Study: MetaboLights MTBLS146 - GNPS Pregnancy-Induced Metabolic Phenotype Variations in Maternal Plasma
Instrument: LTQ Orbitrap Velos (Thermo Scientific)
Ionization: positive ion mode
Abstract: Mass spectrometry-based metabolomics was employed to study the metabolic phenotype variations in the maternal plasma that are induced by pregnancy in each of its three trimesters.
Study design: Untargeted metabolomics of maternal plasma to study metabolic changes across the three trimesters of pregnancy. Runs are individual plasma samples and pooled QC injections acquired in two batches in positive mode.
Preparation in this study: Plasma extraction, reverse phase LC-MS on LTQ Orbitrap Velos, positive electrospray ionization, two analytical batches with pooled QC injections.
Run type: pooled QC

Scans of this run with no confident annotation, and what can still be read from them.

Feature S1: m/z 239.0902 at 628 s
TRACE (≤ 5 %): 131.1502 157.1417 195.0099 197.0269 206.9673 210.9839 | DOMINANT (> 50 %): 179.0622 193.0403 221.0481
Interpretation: Ion formula probably C12H15O5+. This scan alone may not settle the call. Much of the strong signal is not assigned to this ion.

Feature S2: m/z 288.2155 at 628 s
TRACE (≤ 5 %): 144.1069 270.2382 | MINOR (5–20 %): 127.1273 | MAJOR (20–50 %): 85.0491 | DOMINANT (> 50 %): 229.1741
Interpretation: Ion formula probably C15H30NO4+. This scan alone may not settle the call. Much of the strong signal is not assigned to this ion.

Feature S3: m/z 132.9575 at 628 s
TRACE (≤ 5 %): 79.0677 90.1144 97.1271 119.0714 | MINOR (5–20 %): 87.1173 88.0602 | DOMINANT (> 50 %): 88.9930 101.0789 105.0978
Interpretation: Likely inorganic or metal-containing ion. This scan alone may not settle the call.
